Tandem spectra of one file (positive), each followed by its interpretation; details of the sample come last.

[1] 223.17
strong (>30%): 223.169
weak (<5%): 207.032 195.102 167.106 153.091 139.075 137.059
Small ions: 167.106 C10H15O2+, 139.075 C8H11O2+. Observed at 10.8 min.

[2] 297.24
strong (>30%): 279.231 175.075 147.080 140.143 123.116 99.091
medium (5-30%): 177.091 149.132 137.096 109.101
Not annotated. Observed at 9.7 min.

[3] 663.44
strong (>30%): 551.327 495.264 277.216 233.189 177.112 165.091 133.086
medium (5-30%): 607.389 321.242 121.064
Small ions: 165.091 C10H13O2+, 133.086 C6H13O3+, 121.064 C8H9O+. Observed at 11.8 min.

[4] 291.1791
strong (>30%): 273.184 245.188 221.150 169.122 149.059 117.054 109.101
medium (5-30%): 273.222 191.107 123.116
Small ions: 169.122 C10H17O2+, 123.116 C9H15+, 117.054 C5H9O3+, 109.101 C8H13+. Observed at 11.0 min.

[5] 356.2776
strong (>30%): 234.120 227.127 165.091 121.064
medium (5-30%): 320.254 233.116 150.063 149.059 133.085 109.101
Small ions: 133.085 C6H13O3+, 121.064 C8H9O+, 109.101 C8H13+. Observed at 12.6 min.

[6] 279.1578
strong (>30%): 149.023
weak (<5%): 261.221 243.210 151.111 149.061 137.096 123.116 121.101 109.101 95.085
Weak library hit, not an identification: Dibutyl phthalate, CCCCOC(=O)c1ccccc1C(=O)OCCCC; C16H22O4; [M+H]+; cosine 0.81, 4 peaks. Observed at 11.0 min.

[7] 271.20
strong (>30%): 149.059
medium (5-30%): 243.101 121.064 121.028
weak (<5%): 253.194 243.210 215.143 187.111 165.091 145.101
No annotation. Observed at 10.9 min.

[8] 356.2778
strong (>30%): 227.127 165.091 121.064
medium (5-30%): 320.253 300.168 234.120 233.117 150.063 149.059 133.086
Small ions: 133.086 C6H13O3+, 121.064 C8H9O+. Observed at 10.5 min.

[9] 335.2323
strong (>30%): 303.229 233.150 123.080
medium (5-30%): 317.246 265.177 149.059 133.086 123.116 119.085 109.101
Small ions: 133.086 C6H13O3+, 123.116 C9H15+, 123.080 C8H11O+, 119.085 C9H11+, 109.101 C8H13+. Observed at 10.6 min.

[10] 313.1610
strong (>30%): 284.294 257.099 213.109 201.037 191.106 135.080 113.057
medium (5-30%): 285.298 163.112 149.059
Small ions: 163.112 C11H15O+, 135.080 C9H11O+. Observed at 11.7 min.

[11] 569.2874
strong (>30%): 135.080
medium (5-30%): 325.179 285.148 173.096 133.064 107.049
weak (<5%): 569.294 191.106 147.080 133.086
Small ions: 135.080 C9H11O+, 107.049 C7H7O+. Observed at 12.3 min.

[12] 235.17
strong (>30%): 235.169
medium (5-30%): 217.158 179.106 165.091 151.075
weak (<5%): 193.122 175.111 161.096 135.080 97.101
Small ions: 135.080 C9H11O+, 97.101 C7H13+. Observed at 10.7 min.

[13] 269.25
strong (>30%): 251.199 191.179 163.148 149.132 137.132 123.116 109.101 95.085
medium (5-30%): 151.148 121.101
Unknown. Observed at 9.5 min.

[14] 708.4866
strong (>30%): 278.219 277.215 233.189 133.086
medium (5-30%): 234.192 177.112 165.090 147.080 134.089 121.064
Small ions: 133.086 C6H13O3+, 121.064 C8H9O+. Observed at 12.5 min.

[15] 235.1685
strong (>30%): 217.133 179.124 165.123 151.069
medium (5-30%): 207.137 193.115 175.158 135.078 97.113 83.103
No annotation. Observed at 9.6 min.

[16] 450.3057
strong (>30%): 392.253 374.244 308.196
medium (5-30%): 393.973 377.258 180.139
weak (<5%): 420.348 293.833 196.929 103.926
No annotation. Observed at 9.6 min.

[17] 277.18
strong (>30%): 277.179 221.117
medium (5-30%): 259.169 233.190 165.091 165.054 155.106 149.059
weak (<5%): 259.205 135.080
Small ions: 165.091 C10H13O2+, 155.106 C9H15O2+, 135.080 C9H11O+. Observed at 10.8 min.

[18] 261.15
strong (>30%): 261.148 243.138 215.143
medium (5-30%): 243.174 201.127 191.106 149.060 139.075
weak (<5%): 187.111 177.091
Likely calcium adduct ion: CaC13H23N3+. Estimated probability 0.59. Observed at 9.6 min.

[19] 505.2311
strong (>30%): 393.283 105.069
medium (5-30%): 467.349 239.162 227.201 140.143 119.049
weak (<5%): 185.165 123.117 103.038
Small ions: 140.143 C9H18N+, 105.069 C8H9+. Observed at 11.5 min.

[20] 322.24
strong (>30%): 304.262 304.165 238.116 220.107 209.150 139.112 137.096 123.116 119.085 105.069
Small ions: 119.085 C9H11+, 105.069 C8H9+. Observed at 11.7 min.

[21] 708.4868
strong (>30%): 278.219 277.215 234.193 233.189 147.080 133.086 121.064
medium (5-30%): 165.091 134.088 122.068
Small ions: 133.086 C6H13O3+, 121.064 C8H9O+. Observed at 11.3 min.

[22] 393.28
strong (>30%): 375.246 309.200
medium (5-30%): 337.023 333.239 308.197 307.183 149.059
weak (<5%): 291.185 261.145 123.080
No annotation. Observed at 11.5 min.

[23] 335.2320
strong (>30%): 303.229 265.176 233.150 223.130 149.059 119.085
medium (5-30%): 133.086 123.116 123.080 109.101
Small ions: 133.086 C6H13O3+, 123.116 C9H15+, 123.080 C8H11O+, 119.085 C9H11+, 109.101 C8H13+. Observed at 11.7 min.

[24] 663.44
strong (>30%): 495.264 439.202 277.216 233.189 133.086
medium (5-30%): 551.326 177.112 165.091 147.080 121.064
Small ions: 133.086 C6H13O3+, 121.064 C8H9O+. Observed at 10.6 min.

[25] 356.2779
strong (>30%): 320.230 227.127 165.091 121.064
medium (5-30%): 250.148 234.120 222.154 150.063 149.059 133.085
Small ions: 133.085 C6H13O3+, 121.064 C8H9O+. Observed at 11.5 min.

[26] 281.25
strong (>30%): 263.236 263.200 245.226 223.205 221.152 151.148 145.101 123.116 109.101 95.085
No confident match or formula. Observed at 11.8 min.

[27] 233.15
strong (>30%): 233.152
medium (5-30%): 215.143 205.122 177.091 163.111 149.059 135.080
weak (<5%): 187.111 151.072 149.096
Small ions: 163.111 C11H15O+. Observed at 12.3 min.

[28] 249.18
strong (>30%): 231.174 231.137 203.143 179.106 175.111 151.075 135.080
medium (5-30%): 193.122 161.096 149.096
Not annotated. Observed at 9.5 min.

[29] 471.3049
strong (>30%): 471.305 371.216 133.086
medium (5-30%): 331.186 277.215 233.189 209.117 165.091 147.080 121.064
Small ions: 133.086 C6H13O3+, 121.064 C8H9O+. Observed at 9.7 min.

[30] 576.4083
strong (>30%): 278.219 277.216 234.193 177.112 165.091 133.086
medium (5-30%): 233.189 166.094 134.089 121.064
Small ions: 133.086 C6H13O3+, 121.064 C8H9O+. Observed at 11.0 min.

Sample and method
Organism: Homo sapiens
Instrument: LTQ Orbitrap Velos
Run details: treatment: mock infection; material: primary human microvascular endothelial cells; method: lipidomics, positive mode, HSS T3 column, LTQ Orbitrap Velos; extract: MPLEx chloroform phase (lipids); time: 12 h
Study: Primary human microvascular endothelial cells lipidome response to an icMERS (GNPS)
